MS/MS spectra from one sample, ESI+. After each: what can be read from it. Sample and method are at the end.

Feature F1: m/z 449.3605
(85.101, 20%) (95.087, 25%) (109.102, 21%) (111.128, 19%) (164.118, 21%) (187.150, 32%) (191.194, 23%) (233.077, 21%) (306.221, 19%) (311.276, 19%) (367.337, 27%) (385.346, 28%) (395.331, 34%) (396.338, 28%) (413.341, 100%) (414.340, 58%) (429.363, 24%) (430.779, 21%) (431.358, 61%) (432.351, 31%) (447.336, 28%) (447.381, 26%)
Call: Neutral losses: 2 H2O to 413.341, 3 H2O to 395.331, CH2O2 + H2O to 385.346. Low-mass fragments fit 109.102 C8H13+, 95.087 C7H11+, 85.101 C6H13+. No formula scored well. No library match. It comes off at 8.0 min.

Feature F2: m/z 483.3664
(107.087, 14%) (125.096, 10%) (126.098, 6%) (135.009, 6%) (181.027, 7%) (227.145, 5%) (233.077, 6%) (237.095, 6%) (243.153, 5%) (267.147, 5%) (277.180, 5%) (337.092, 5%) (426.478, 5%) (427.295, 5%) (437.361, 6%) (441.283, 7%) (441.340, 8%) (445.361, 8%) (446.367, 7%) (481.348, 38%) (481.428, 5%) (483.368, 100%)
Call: Neutral losses: CH2O2 to 437.361. Low-mass fragments fit 107.087 C8H11+. No formula scored well. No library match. It comes off at 8.0 min.

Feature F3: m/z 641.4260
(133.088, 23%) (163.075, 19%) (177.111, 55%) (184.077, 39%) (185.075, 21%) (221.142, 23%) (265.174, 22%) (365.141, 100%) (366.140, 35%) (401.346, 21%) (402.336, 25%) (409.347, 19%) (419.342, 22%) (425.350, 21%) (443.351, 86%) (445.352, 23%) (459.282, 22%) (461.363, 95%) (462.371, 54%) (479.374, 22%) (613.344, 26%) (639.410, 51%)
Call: Neutral losses: C6H10O5 to 479.374, C6H12O6 to 461.363. No formula scored well. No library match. It comes off at 6.6 min.

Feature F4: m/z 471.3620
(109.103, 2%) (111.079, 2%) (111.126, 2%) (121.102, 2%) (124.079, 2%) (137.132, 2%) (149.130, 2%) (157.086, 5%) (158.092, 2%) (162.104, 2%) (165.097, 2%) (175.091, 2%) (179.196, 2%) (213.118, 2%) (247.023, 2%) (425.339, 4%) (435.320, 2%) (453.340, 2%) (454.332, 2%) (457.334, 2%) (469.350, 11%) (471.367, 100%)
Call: Neutral losses: NH3 to 454.332. Low-mass fragments fit 121.102 C9H13+, 109.103 C8H13+. No formula scored well. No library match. It comes off at 7.8 min.

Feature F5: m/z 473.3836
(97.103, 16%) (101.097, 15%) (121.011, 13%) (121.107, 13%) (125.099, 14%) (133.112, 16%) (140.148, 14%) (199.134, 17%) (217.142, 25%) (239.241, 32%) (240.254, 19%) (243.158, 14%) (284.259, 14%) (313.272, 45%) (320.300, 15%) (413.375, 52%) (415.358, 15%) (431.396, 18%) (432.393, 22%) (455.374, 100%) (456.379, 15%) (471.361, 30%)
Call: The ion is C27H53O6+. A better scan would help confirm this. Much of the strong signal is not assigned to this ion. It comes off at 8.0 min.

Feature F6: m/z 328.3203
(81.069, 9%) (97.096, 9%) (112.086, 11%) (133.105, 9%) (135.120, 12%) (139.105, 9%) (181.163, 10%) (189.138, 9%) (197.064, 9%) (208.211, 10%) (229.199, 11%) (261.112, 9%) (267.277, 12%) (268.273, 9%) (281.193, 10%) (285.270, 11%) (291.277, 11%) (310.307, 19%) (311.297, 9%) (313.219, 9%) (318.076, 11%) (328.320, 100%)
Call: Best ion formula, uncertain: C20H42NO2+. A better scan would help confirm this. It comes off at 8.0 min.

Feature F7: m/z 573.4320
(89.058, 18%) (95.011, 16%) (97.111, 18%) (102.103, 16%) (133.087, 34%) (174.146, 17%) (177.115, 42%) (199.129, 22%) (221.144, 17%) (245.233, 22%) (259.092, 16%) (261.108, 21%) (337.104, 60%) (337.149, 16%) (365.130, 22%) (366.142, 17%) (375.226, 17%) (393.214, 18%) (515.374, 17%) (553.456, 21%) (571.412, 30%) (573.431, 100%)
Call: Low-mass fragments fit 102.103 C4H12N3+, 89.058 C4H9O2+. Often a marker: 89.058 (polyethylene glycol unit); isomers are possible. No formula scored well. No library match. It comes off at 8.1 min.

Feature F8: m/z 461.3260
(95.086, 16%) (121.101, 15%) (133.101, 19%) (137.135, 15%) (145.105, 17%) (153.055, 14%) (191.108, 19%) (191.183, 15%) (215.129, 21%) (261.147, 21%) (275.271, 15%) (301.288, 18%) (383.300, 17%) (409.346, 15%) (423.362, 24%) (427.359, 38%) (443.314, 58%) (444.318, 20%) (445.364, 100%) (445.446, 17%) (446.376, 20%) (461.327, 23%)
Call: Neutral losses: H2O to 443.314. Low-mass fragments fit 133.101 C10H13+, 121.101 C9H13+, 95.086 C7H11+. No formula scored well. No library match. It comes off at 7.7 min.

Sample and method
Organism or sample type: Homo sapiens
Instrument: maXis (Bruker Daltonics maXis series)
Preparation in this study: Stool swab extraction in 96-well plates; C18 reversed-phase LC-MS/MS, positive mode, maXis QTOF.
Sample: material: human stool
Dataset: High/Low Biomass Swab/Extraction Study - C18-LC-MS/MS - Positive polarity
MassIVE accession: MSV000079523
